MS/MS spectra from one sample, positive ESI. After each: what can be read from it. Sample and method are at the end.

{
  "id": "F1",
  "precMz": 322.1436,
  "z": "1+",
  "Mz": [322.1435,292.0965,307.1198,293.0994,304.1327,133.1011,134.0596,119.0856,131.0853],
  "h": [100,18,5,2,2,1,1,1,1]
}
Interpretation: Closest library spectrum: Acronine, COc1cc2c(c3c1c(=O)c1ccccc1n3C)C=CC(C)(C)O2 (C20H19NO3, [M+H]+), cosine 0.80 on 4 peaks; too weak to name it. RT = 4.5 min

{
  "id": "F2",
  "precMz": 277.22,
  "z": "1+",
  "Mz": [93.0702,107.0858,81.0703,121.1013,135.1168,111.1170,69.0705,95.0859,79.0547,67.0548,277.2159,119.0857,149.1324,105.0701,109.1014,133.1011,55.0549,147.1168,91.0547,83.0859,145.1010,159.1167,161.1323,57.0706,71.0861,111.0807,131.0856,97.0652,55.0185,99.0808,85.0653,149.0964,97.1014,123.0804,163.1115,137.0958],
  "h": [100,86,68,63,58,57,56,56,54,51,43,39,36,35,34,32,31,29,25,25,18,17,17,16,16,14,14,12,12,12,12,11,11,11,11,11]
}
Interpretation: Fragments with one fitting formula: 71.0861 C5H11+, 69.0705 C5H9+, 67.0548 C5H7+, 57.0706 C4H9+, 55.0549 C4H7+, 55.0185 C3H3O+. RT = 4.5 min

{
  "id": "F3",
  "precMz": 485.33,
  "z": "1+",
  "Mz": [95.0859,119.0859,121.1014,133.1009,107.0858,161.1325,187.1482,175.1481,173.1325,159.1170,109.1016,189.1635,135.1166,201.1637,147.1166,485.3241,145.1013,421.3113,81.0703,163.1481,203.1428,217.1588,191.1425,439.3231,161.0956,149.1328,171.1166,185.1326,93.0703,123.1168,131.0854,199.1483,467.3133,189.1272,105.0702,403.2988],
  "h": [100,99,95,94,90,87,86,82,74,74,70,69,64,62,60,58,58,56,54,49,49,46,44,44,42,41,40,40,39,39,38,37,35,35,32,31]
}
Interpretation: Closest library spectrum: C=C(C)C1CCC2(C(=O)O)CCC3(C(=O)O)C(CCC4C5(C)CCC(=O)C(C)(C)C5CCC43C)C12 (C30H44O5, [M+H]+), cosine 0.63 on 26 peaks; too weak to name it. Fragments with one fitting formula: 149.1328 C11H17+, 119.0859 C9H11+, 109.1016 C8H13+, 107.0858 C8H11+, 105.0702 C8H9+, 95.0859 C7H11+, 93.0703 C7H9+, 81.0703 C6H9+. RT = 4.5 min

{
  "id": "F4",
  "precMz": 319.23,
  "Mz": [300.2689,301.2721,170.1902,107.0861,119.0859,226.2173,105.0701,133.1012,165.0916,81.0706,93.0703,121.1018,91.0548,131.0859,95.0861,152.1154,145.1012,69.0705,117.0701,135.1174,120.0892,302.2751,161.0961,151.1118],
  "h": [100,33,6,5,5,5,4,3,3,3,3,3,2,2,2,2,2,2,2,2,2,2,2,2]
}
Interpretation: Fragments with one fitting formula: 107.0861 C8H11+. RT = 4.5 min

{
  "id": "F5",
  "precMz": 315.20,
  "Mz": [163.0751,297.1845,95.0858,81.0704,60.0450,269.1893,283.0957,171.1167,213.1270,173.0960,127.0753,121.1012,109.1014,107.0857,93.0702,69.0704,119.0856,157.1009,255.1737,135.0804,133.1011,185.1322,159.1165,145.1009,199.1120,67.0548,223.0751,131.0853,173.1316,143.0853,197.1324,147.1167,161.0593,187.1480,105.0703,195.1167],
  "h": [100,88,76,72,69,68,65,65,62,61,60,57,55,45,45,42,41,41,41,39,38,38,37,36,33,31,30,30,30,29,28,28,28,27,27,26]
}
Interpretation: Fragments with one fitting formula: 109.1014 C8H13+, 107.0857 C8H11+, 105.0703 C8H9+, 95.0858 C7H11+, 93.0702 C7H9+, 81.0704 C6H9+, 69.0704 C5H9+, 67.0548 C5H7+, 60.0450 C2H6NO+. RT = 4.5 min

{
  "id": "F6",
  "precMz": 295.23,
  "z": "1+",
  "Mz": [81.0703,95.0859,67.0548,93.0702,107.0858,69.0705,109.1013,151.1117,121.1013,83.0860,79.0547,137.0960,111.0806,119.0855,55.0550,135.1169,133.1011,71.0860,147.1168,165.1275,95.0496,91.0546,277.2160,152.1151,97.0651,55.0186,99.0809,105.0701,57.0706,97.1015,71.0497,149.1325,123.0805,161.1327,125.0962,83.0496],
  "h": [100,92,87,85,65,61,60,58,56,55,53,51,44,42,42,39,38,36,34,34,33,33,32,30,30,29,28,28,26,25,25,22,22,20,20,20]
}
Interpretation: Fragments with one fitting formula: 95.0859 C7H11+, 93.0702 C7H9+, 91.0546 C7H7+, 83.0860 C6H11+, 81.0703 C6H9+, 79.0547 C6H7+, 71.0860 C5H11+, 69.0705 C5H9+, 67.0548 C5H7+, 57.0706 C4H9+, 55.0550 C4H7+, 55.0186 C3H3O+. Possible markers: 91.0546 (benzyl or tropylium). RT = 4.5 min

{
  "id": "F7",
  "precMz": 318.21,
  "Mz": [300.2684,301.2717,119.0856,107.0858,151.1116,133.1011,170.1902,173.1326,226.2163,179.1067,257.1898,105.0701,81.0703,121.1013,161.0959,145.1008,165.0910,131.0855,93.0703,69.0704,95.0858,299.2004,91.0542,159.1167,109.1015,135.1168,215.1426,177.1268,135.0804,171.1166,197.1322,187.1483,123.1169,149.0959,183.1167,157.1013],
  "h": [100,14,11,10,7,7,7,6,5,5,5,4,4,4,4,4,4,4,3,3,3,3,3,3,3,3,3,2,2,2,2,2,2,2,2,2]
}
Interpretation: Fragments with one fitting formula: 170.1902 C11H24N+, 107.0858 C8H11+. RT = 4.5 min

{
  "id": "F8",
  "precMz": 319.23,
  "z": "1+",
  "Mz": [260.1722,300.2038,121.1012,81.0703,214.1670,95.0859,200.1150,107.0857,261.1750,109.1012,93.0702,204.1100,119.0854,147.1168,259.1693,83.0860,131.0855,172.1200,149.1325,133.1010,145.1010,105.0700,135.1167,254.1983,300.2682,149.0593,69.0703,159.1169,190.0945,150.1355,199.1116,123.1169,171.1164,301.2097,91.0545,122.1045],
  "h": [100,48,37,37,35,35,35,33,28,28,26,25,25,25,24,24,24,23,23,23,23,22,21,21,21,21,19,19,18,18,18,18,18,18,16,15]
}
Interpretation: Fragments with one fitting formula: 109.1012 C8H13+, 107.0857 C8H11+, 105.0700 C8H9+, 95.0859 C7H11+, 93.0702 C7H9+, 91.0545 C7H7+, 83.0860 C6H11+, 81.0703 C6H9+, 69.0703 C5H9+. Possible markers: 91.0545 (benzyl or tropylium). RT = 4.5 min

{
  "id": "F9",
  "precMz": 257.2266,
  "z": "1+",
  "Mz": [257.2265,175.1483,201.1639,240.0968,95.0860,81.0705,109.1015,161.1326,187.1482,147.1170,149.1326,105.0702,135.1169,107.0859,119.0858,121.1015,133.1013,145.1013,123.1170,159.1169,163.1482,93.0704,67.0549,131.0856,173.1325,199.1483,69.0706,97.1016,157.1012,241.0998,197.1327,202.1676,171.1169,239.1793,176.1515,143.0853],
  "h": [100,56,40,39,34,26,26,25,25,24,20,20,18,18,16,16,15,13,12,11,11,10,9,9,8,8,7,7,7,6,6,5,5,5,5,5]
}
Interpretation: Fragments with one fitting formula: 161.1326 C12H17+, 149.1326 C11H17+, 131.0856 C10H11+, 119.0858 C9H11+, 109.1015 C8H13+, 107.0859 C8H11+, 105.0702 C8H9+, 97.1016 C7H13+, 95.0860 C7H11+, 93.0704 C7H9+, 81.0705 C6H9+, 69.0706 C5H9+, 67.0549 C5H7+. RT = 4.6 min

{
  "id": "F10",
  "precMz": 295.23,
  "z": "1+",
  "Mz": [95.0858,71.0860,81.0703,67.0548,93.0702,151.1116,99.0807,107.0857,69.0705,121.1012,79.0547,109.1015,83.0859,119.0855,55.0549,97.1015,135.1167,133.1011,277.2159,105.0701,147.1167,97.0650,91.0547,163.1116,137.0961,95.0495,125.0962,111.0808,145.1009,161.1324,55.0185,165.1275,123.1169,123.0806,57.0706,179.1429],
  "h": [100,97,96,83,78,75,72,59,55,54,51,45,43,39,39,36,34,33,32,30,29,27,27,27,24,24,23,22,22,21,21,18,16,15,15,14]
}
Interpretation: Fragments with one fitting formula: 95.0858 C7H11+, 93.0702 C7H9+, 91.0547 C7H7+, 83.0859 C6H11+, 81.0703 C6H9+, 79.0547 C6H7+, 71.0860 C5H11+, 69.0705 C5H9+, 67.0548 C5H7+, 57.0706 C4H9+, 55.0549 C4H7+, 55.0185 C3H3O+. Possible markers: 91.0547 (benzyl or tropylium). RT = 4.6 min

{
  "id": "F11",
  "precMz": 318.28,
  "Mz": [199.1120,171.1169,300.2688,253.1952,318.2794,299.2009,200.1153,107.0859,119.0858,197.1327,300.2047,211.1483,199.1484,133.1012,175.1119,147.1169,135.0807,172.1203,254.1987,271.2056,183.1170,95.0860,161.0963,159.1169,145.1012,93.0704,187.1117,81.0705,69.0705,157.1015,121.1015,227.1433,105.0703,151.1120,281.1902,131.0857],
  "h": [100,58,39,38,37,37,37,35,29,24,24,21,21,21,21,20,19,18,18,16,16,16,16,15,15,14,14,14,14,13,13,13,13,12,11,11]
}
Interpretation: Fragments with one fitting formula: 131.0857 C10H11+, 119.0858 C9H11+, 107.0859 C8H11+, 105.0703 C8H9+, 95.0860 C7H11+, 93.0704 C7H9+, 81.0705 C6H9+, 69.0705 C5H9+. RT = 4.5 min

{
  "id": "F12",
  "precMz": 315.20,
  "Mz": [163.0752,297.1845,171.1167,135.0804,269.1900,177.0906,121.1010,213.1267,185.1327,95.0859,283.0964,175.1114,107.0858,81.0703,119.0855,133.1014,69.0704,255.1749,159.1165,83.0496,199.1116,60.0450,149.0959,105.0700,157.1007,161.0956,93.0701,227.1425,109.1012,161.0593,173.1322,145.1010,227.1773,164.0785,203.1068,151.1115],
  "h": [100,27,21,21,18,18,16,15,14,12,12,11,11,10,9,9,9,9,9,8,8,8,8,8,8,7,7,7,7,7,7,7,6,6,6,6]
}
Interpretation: Fragments with one fitting formula: 109.1012 C8H13+, 107.0858 C8H11+, 105.0700 C8H9+, 95.0859 C7H11+, 93.0701 C7H9+, 81.0703 C6H9+, 69.0704 C5H9+, 60.0450 C2H6NO+. RT = 4.5 min

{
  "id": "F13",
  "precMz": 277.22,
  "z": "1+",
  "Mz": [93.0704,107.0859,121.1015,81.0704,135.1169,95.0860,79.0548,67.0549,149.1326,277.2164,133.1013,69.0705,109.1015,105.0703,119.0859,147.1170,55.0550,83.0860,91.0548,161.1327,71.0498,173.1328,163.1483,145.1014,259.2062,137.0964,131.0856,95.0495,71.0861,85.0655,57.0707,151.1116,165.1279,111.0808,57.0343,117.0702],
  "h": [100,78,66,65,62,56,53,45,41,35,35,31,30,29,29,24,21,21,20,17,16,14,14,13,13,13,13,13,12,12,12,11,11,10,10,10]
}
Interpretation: Fragments with one fitting formula: 71.0861 C5H11+, 69.0705 C5H9+, 67.0549 C5H7+, 57.0707 C4H9+, 57.0343 C3H5O+, 55.0550 C4H7+. RT = 4.5 min

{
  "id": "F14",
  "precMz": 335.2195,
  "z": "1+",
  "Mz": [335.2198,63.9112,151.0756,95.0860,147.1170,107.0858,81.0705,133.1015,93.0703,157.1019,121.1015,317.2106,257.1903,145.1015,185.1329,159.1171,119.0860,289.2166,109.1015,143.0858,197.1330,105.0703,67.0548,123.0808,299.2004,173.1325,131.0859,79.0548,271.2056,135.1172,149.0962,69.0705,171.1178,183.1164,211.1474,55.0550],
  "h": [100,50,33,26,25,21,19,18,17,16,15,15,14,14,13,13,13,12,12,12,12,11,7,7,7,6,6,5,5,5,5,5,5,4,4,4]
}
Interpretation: Fragments with one fitting formula: 143.0858 C11H11+, 131.0859 C10H11+, 119.0860 C9H11+, 109.1015 C8H13+, 107.0858 C8H11+, 105.0703 C8H9+, 95.0860 C7H11+, 93.0703 C7H9+, 81.0705 C6H9+, 79.0548 C6H7+, 69.0705 C5H9+, 67.0548 C5H7+, 55.0550 C4H7+. RT = 4.6 min

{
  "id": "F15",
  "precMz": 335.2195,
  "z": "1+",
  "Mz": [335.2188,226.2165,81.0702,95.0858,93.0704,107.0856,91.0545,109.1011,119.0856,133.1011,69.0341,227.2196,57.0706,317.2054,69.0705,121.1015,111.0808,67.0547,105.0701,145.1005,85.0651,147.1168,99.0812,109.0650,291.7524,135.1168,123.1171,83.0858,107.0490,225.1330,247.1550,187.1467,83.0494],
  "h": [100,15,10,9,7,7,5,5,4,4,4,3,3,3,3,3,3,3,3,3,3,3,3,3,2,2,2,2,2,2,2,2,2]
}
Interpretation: Fragments with one fitting formula: 119.0856 C9H11+, 107.0856 C8H11+, 105.0701 C8H9+, 95.0858 C7H11+, 93.0704 C7H9+, 91.0545 C7H7+, 83.0858 C6H11+, 81.0702 C6H9+, 69.0705 C5H9+, 67.0547 C5H7+, 57.0706 C4H9+. Possible markers: 91.0545 (benzyl or tropylium). RT = 4.5 min

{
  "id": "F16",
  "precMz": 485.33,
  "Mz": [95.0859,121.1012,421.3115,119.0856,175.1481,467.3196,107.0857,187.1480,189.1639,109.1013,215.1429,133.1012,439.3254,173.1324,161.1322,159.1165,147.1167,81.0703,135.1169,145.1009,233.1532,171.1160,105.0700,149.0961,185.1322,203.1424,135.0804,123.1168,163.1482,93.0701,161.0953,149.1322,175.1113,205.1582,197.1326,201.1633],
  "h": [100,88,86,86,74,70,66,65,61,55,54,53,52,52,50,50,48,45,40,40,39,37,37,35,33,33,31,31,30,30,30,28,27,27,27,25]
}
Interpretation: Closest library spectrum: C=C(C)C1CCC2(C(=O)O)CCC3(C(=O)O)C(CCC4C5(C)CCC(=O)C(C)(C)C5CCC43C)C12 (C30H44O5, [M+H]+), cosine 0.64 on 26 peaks; too weak to name it. Fragments with one fitting formula: 119.0856 C9H11+, 109.1013 C8H13+, 107.0857 C8H11+, 105.0700 C8H9+, 95.0859 C7H11+, 93.0701 C7H9+, 81.0703 C6H9+. RT = 4.6 min

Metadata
Species: Euphorbiaceae
Mass spectrometer: Q-Exactive Plus
Preparation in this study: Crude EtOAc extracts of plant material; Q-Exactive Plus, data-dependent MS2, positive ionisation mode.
Extract: ethyl acetate
Setting: New Caledonia
Method: Q-Exactive Plus, ddMS2, positive mode
Material: plant crude extract
Data set: New Caledonian Euphorbiaceae part1
Repository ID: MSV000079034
